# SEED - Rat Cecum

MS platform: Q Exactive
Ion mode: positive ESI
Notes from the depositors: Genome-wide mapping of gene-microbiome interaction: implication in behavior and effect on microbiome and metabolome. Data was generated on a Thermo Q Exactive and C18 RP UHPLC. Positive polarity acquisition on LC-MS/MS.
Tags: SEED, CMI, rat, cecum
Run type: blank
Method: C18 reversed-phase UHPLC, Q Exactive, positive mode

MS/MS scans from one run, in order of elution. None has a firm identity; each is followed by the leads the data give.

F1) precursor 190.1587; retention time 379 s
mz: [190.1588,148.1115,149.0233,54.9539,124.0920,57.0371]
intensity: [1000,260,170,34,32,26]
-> Likely formula C13H19N ([M+H]+, ion C13H20N+).

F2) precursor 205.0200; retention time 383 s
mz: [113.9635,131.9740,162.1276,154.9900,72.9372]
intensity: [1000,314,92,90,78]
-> Likely inorganic or metal-containing ion. (p = 0.80)

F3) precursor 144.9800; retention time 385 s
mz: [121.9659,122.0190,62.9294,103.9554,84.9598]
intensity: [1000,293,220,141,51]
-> Likely inorganic or metal-containing ion. (p = 0.80)

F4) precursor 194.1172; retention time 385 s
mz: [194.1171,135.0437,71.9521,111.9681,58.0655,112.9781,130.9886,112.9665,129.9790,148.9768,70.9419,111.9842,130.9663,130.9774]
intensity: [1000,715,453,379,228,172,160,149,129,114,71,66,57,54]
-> Likely formula C11H16NO2 ([M]+, ion C11H16NO2+).

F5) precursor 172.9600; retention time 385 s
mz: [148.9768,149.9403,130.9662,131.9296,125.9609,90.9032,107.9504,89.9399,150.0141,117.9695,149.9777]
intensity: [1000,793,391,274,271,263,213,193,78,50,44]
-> Likely inorganic or metal-containing ion. (p = 0.80)

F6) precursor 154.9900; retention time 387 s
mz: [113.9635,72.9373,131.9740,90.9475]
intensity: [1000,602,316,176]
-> Likely inorganic or metal-containing ion. (p = 0.80)

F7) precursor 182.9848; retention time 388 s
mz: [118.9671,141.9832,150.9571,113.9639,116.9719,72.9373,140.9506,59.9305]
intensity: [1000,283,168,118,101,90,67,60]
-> Likely inorganic or metal-containing ion. (p = 0.80)

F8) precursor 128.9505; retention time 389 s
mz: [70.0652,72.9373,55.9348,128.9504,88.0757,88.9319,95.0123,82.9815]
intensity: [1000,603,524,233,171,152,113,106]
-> Reads as iron adduct ion (FeC2H3NO2+). This scan alone may not settle the call. (p = 0.95)

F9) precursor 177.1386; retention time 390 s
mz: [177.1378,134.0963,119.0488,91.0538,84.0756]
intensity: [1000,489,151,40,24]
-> Likely formula C11H16N2 ([M+H]+, ion C11H17N2+). (p = 0.71).
Candidates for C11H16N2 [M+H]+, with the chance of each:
0.15 1-methyl-3-phenylpiperazine, CN1CCNC(c2ccccc2)C1
0.10 1-(3-Methylphenyl)piperazine, Cc1cccc(N2CCNCC2)c1
0.03 1-(4-methylphenyl)piperazine, Cc1ccc(N2CCNCC2)cc1
0.72 other
Peak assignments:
177.1378 C11H17N2+ (precursor)
134.0963 C9H12N+ (loss of C2H5N)
91.0538 C7H7+ (loss of C4H10N2)

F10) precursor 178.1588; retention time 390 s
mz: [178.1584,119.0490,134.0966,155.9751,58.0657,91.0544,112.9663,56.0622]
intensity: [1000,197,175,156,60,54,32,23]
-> Best ion formula, uncertain: C12H20N+.

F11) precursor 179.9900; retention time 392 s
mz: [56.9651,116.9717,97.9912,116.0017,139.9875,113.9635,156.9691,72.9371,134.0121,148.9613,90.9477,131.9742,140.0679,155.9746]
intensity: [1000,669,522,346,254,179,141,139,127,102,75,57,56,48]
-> Likely inorganic or metal-containing ion. (p = 0.80)

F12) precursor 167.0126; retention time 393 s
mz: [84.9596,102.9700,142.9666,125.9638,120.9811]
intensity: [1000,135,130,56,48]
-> Likely inorganic or metal-containing ion. (p = 0.80)

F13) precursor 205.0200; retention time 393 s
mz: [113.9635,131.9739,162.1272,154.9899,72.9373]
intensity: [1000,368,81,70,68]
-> Likely inorganic or metal-containing ion. (p = 0.80)

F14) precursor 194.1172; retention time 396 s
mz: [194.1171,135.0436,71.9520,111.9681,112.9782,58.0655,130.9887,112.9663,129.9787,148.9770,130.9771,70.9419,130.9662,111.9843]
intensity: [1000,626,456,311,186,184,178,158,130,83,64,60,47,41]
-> Likely formula C11H16NO2 ([M]+, ion C11H16NO2+).

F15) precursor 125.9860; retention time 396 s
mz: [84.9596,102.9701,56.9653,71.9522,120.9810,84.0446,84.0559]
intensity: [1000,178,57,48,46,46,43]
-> Reads as calcium adduct ion (CaC3H4NO2+). (p = 0.65)

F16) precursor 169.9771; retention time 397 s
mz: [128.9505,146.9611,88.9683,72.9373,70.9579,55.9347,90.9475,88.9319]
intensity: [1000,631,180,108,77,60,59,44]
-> Likely inorganic or metal-containing ion. (p = 0.80)

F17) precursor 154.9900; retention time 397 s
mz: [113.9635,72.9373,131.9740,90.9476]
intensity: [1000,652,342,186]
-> Likely inorganic or metal-containing ion. (p = 0.80)

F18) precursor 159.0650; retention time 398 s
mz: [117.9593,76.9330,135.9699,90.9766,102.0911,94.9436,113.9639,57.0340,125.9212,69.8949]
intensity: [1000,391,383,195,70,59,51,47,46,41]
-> Likely inorganic or metal-containing ion. (p = 0.80)

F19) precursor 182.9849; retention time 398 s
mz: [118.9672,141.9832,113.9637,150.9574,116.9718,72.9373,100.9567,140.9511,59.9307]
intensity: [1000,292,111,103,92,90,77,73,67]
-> Likely inorganic or metal-containing ion. (p = 0.80)

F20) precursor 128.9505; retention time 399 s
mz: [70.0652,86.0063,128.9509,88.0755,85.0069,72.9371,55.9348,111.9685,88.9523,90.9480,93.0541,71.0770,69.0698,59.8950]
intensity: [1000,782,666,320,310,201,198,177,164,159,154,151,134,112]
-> Reads as iron adduct ion (FeC2H3NO2+). This scan alone may not settle the call. (p = 0.95)

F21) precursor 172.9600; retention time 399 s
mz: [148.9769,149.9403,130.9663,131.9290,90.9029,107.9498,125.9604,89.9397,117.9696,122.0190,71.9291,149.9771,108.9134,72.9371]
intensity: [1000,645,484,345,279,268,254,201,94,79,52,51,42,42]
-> Likely inorganic or metal-containing ion. (p = 0.80)

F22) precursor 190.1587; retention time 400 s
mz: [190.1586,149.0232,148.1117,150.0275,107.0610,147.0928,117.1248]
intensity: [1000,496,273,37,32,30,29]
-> The ion is C13H20N+. This scan alone may not settle the call.

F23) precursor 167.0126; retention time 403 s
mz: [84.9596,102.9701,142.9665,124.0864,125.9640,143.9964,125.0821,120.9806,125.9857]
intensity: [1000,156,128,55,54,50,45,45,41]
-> Likely inorganic or metal-containing ion. (p = 0.80)

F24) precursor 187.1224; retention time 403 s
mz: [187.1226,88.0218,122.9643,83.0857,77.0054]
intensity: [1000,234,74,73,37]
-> Best ion formula, uncertain: C12H15N2+. This scan alone may not settle the call.

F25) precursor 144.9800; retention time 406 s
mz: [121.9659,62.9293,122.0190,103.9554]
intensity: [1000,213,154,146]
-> Likely inorganic or metal-containing ion. (p = 0.80)

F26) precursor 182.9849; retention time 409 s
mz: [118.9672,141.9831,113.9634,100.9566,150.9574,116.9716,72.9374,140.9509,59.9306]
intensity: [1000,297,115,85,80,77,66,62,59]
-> Likely inorganic or metal-containing ion. (p = 0.80)

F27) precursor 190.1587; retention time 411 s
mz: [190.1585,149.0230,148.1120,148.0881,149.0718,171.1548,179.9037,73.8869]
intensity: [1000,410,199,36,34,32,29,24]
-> The ion is C13H20N+. This scan alone may not settle the call.

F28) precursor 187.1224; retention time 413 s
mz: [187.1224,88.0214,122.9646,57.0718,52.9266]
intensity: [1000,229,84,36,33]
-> Best ion formula, uncertain: C12H15N2+. This scan alone may not settle the call.

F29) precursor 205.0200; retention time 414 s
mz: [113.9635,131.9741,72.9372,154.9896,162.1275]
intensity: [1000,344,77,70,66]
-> Likely inorganic or metal-containing ion. (p = 0.80)
